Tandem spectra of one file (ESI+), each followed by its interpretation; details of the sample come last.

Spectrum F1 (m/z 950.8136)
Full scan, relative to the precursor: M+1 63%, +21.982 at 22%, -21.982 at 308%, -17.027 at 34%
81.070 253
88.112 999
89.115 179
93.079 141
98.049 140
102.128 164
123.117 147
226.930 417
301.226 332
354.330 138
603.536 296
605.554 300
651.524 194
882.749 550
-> Best ion formula, uncertain: C61H108NO6+. (p = 0.85). RT 1235 s. Collision energy 25.
Peak formulas, by exact mass: 882.749 C60H98O4+•; 651.524 C42H69NO4+•; 603.536 C39H71O4+; 354.330 C26H42+•; 123.117 C9H15+; 81.070 C6H9+

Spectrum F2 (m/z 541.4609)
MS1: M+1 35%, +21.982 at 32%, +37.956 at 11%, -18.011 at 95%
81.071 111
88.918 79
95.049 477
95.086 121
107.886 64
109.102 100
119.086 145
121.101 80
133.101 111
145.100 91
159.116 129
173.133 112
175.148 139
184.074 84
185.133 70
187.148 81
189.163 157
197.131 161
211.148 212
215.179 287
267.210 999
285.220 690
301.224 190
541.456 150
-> Composition C36H61O3+; not identified further. RT 1255 s. Collision energy 25.

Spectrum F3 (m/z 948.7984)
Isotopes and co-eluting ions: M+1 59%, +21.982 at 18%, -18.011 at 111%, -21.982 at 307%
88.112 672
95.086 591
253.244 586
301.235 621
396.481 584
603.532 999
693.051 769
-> Best ion formula, uncertain: C59H107NNaO6+. This ion alone may not settle the call. RT 1292 s. Collision energy 25.

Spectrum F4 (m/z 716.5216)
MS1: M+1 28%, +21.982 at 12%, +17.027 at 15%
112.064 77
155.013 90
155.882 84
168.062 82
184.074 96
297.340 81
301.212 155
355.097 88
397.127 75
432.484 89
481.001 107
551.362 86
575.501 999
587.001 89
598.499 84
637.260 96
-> Composition C39H75NO8P+; not identified further. RT 1293 s. Collision energy 25.

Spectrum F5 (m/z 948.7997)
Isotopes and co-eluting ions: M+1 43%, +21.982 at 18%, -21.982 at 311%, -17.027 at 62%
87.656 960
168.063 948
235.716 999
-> Best ion formula, uncertain: C59H107NNaO6+. This ion alone may not settle the call. RT 1308 s. Collision energy 25.

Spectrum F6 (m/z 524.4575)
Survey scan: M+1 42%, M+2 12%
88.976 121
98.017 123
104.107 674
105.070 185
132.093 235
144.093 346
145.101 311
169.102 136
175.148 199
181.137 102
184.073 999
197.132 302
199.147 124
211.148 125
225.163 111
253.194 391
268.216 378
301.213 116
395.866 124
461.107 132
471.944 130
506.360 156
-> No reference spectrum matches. No confident formula. Fragments with one fitting formula: 169.102 C13H13+, 145.101 C11H13+, 105.070 C8H9+, 104.107 C5H14NO+. Possible markers: 104.107 (choline). RT 1312 s. Collision energy 25.

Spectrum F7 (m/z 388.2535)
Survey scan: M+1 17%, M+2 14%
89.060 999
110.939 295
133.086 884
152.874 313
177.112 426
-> [M+NH4]+ of C16H34O9, probably Octaethylene glycol, OCCOCCOCCOCCOCCOCCOCCOCCO. (p = 0.76). RT 1343 s. Collision energy 25.
Peak formulas, by exact mass: 177.112 C8H17O4+ (piece *CCOCCOCCOCCO); 133.086 C6H13O3+ (piece *CCOCCOCCO); 89.060 C4H9O2+ (piece *CCOCCO)
Ranked candidates for C16H34O9 [M+NH4]+: Octaethylene glycol, OCCOCCOCCOCCOCCOCCOCCOCCO 76%; none of these 24%

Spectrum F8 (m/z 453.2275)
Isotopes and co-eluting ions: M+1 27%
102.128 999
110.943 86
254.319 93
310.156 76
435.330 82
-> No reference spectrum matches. Formula candidates: C28H29N4O2+ (59% of fragment height). Fragments with one fitting formula: 102.128 C6H16N+. RT 1344 s. Collision energy 25.

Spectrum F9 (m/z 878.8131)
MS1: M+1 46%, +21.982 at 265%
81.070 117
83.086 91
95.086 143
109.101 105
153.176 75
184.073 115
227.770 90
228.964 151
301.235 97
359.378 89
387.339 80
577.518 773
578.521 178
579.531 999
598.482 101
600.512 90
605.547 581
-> Best ion formula, uncertain: C55H108NO6+. The call may need more than this one scan. RT 1370 s. Collision energy 25.

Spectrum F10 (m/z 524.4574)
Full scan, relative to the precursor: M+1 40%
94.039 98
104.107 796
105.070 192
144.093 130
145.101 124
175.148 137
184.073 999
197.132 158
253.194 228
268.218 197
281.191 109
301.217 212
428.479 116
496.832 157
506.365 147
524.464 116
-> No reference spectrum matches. No confident formula. Fragments with one fitting formula: 145.101 C11H13+, 105.070 C8H9+, 104.107 C5H14NO+, 94.039 C4H4N3+. Possible markers: 104.107 (choline). RT 1384 s. Collision energy 25.

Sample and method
Species: Mus musculus
Mass spectrometer: Thermo Q Exactive Plus Orbitrap
Material: liver
Time: 3 h NAC
Treatment: 24 h fasting then N-acetylcysteine
Method: positive mode, reversed phase C18
Genotype: wild type
This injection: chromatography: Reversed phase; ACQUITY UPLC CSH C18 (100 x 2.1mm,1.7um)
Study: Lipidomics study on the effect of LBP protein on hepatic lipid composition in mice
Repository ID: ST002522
